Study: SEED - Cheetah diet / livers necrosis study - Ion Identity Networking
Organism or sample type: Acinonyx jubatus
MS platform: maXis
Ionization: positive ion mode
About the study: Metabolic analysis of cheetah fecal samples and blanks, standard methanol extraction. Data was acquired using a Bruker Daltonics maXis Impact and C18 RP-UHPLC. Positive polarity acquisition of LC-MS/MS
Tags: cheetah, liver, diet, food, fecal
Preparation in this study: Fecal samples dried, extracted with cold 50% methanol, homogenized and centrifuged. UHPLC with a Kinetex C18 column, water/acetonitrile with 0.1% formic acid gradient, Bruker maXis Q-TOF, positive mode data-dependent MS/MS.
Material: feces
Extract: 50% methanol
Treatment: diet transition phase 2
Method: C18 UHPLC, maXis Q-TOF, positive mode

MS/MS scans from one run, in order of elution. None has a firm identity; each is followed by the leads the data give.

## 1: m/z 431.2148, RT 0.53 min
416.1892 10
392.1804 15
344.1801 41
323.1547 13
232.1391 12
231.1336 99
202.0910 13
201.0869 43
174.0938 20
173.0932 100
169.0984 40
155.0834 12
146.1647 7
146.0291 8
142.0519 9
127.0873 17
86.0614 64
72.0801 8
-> Likely formula C18H30N4O8 ([M+H]+, ion C18H31N4O8+). This scan alone may not settle the call. Confidence 0.91.
Structure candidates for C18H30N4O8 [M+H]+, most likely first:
- CC(C)C(NC(=O)C1CC(O)CN1C(=O)C1CC(O)CN1C(=O)C(N)CO)C(=O)O (in silico) 0.18
- other 0.82
Assigned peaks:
- 86.0614 = C4H8NO+
- 127.0873 = C6H11N2O+
- 169.0984 = C8H13N2O2+
- 173.0932 = C7H13N2O3+
- 201.0869 = C8H13N2O4+

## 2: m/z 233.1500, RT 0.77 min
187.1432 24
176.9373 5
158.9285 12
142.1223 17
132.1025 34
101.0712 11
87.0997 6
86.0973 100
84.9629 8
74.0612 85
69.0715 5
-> Likely formula C10H20N2O4 ([M+H]+, ion C10H21N2O4+). Class: Carboxylic acids and derivatives. This scan alone may not settle the call. Confidence 0.93.
Assigned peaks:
- 74.0612 = C3H8NO+
- 86.0973 = C5H12N+
- 101.0712 = C4H9N2O+
- 132.1025 = C6H14NO2+
- 142.1223 = C8H16NO+ loss of C2H5NO3

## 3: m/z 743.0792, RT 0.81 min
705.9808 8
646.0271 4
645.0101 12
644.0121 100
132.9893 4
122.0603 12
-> Formula candidates: C19H28N4O25P+ (88% of fragment height). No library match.

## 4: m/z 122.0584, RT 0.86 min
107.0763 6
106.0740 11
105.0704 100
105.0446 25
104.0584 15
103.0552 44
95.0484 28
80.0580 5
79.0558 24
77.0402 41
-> Neutral losses: HCN to 95.0484. Formula: undetermined. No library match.

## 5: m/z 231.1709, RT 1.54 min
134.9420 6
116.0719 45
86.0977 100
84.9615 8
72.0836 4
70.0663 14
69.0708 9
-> Likely formula C11H22N2O3 ([M+H]+, ion C11H23N2O3+). Class: Carboxylic acids and derivatives. This scan alone may not settle the call. Confidence 0.90.
Assigned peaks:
- 69.0708 = C5H9+
- 70.0663 = C4H8N+
- 86.0977 = C5H12N+
- 116.0719 = C5H10NO2+

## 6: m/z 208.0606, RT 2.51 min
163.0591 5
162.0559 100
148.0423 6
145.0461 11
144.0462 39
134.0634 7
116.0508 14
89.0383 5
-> Best ion formula, uncertain: C10H10NO4+. Another ion of the same compound would help confirm this. Confidence 0.89.
Assigned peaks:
- 89.0383 = C7H5+
- 116.0508 = C8H6N+ loss of C2H4O4
- 162.0559 = C9H8NO2+ loss of CH2O2

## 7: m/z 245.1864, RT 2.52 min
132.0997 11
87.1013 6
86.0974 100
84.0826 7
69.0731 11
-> [M+H]+ of C12H24N2O3; a weak lead is H-Leu-Ile-OH, CCC(C)C(NC(=O)C(N)CC(C)C)C(=O)O or something close to it. Class: Carboxylic acids and derivatives. This scan alone may not settle the call. Confidence 0.54.
Assigned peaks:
- 86.0974 = C5H12N+

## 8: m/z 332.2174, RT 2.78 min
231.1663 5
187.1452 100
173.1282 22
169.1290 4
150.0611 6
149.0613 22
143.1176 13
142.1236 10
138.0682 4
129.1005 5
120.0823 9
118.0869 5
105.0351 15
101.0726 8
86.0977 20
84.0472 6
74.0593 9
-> Likely formula C15H29N3O5 ([M+H]+, ion C15H30N3O5+). This scan alone may not settle the call. Confidence 0.75.
Structure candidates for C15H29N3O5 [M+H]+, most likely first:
- Thr-Ile-Val, CCC(C)C(NC(=O)C(N)C(C)O)C(=O)NC(C(=O)O)C(C)C 0.09
- Thr-Leu-Val, CC(C)CC(NC(=O)C(N)C(C)O)C(=O)NC(C(=O)O)C(C)C 0.04
- other 0.87
Assigned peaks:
- 86.0977 = C5H12N+
- 118.0869 = C5H12NO2+
- 142.1236 = C8H16NO+
- 143.1176 = C7H15N2O+
- 149.0613 = C9H9O2+
- 187.1452 = C9H19N2O2+

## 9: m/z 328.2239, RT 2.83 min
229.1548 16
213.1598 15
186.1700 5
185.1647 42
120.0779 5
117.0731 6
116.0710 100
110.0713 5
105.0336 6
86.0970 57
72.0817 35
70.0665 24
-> [M+H]+ of C16H29N3O4; a weak lead is Leu-Val-Pro, CC(C)CC(N)C(=O)NC(C(=O)N1CCCC1C(=O)O)C(C)C or something close to it. Class: Carboxylic acids and derivatives. Confidence 0.52.
Structure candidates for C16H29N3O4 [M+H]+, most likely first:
- Ile-Val-Pro, CCC(C)C(N)C(=O)NC(C(=O)N1CCCC1C(=O)O)C(C)C 0.10
- Val-Ile-Pro, CCC(C)C(NC(=O)C(N)C(C)C)C(=O)N1CCCC1C(=O)O 0.08
- Leu-Val-Pro, CC(C)CC(N)C(=O)NC(C(=O)N1CCCC1C(=O)O)C(C)C 0.06
- Val-Leu-Pro, CC(C)CC(NC(=O)C(N)C(C)C)C(=O)N1CCCC1C(=O)O 0.04
- other 0.72
Assigned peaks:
- 72.0817 = C4H10N+
- 86.0970 = C5H12N+
- 105.0336 = C7H5O+
- 110.0713 = C5H8N3+
- 116.0710 = C5H10NO2+
- 120.0779 = C3H10N3O2+
- 185.1647 = C10H21N2O+
- 213.1598 = C11H21N2O2+
- 229.1548 = C11H21N2O3+ loss of C5H9NO

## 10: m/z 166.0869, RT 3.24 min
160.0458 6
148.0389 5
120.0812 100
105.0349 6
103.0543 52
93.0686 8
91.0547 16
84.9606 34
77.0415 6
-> Likely Phenylalanine, NC(Cc1ccccc1)C(=O)O or a close isomer (C9H11NO2, [M+H]+). Class: Carboxylic acids and derivatives. Confidence 0.72.
Structure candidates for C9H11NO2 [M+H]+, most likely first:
- Phenylalanine, NC(Cc1ccccc1)C(=O)O 0.46
- other 0.54
Assigned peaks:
- 91.0547 = C7H7+ loss of C2H5NO2
- 103.0543 = C8H7+ loss of CH5NO2
- 105.0349 = C7H5O+ loss of C2H7NO
- 120.0812 = C8H10N+ loss of CH2O2

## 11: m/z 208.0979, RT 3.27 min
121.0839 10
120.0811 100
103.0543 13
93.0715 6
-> [M+H]+ of C11H13NO3, probably N-acetylphenylalanine, CC(=O)NC(Cc1ccccc1)C(=O)O. Class: Carboxylic acids and derivatives. Confidence 0.90.
Structure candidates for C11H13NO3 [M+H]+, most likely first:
- N-acetylphenylalanine, CC(=O)NC(Cc1ccccc1)C(=O)O 0.90
- other 0.10
Assigned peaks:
- 103.0543 = C8H7+
- 120.0811 = C8H10N+ phenylalanine immonium

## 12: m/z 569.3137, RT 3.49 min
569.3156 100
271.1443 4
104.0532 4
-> Best ion formula, uncertain: C24H50NaO13+. Another ion of the same compound would help confirm this.

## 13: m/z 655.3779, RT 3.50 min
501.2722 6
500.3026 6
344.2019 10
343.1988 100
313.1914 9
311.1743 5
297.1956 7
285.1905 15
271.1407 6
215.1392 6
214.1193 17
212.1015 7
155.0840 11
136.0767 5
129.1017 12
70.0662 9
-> Small ions: 136.0767 C8H10NO+, 70.0662 C4H8N+. Formula: undetermined. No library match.

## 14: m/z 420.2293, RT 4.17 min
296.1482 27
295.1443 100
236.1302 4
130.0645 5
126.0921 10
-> Best ion formula, uncertain: C25H30N3O3+. Confidence 0.71.
Assigned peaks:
- 126.0921 = C7H12NO+
- 236.1302 = C13H18NO3+
- 295.1443 = C18H19N2O2+

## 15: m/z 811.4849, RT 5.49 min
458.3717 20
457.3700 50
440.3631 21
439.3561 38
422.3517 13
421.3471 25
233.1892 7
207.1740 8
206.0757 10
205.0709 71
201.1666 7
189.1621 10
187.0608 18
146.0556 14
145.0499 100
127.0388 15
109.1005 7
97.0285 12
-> Likely formula C43H70O14 ([M+H]+, ion C43H71O14+). This scan alone may not settle the call. Confidence 0.90.
Assigned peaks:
- 97.0285 = C5H5O2+
- 127.0388 = C6H7O3+
- 145.0499 = C6H9O4+
- 187.0608 = C8H11O5+
- 205.0709 = C8H13O6+
- 421.3471 = C30H45O+
- 457.3700 = C30H49O3+

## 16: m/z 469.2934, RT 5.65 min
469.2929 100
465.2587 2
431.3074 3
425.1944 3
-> Composition C27H42NaO5+; not identified further. Another ion of the same compound would help confirm this.

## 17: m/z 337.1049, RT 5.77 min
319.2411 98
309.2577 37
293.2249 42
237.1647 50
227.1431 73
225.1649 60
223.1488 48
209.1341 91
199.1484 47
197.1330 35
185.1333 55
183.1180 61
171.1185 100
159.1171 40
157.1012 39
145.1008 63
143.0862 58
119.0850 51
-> Small ions: 159.1171 C12H15+, 157.1012 C12H13+, 143.0862 C11H11+. Formula: undetermined. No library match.

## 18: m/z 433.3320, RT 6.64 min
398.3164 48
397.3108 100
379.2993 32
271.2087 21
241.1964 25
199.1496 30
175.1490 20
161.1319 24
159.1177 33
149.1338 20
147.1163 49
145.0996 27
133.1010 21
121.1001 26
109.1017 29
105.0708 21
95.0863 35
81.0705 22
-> Likely trihydroxycholestanoic acid, CC(CCCC(C)C1CCC2C3C(O)CC4CC(O)CCC4(C)C3CC(O)C12C)C(=O)O or a close isomer (C27H46O5, [M+H-H2O]+). Class: Steroids and steroid derivatives. Confidence 0.81.
Structure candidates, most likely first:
- trihydroxycholestanoic acid, CC(CCCC(C)C1CCC2C3C(O)CC4CC(O)CCC4(C)C3CC(O)C12C)C(=O)O as [M+H-H2O]+ 0.13
- 3beta,7alpha-Dihydroxy-5-cholestenoate, CC(CCCC(C)C1CCC2C3C(O)C=C4CC(O)CCC4(C)C3CCC12C)C(=O)O as [M+H]+ 0.04
- 3beta,4beta-dihydroxycholest-5-en-26-oate, CC(CCCC(C)C1CCC2C3CC=C4C(O)C(O)CCC4(C)C3CCC12C)C(=O)O as [M+H]+ 0.04
- other 0.79
Assigned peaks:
- 81.0705 = C6H9+
- 95.0863 = C7H11+
- 105.0708 = C8H9+
- 109.1017 = C8H13+
- 133.1010 = C10H13+
- 149.1338 = C11H17+
- 159.1177 = C12H15+
- 175.1490 = C13H19+
- 199.1496 = C15H19+
- 241.1964 = C18H25+
- 379.2993 = C27H39O+ loss of 3 H2O
- 397.3108 = C27H41O2+ loss of 2 H2O

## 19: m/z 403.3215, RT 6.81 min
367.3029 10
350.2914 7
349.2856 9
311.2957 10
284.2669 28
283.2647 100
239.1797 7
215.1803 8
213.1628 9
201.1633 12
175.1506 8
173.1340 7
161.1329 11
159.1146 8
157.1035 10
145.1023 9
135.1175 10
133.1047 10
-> Best ion formula, uncertain: C26H43O3+. This scan alone may not settle the call. Confidence 0.78.
Assigned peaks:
- 135.1175 = C10H15+
- 145.1023 = C11H13+
- 161.1329 = C12H17+
- 173.1340 = C13H17+
- 215.1803 = C16H23+
- 283.2647 = C18H35O2+
- 311.2957 = C20H39O2+ loss of C6H4O
- 367.3029 = C26H39O+ loss of 2 H2O

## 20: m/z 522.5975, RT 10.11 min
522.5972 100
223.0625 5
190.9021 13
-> Reads as inorganic or metal-containing ion. Confidence 0.80.

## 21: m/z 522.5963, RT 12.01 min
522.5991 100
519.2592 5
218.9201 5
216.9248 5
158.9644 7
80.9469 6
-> Reads as inorganic or metal-containing ion. Confidence 0.80.

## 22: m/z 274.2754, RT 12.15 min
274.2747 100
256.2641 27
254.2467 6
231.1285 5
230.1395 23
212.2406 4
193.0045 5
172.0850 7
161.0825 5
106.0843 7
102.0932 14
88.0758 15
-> Best ion formula, uncertain: C16H36NO2+. This scan alone may not settle the call.
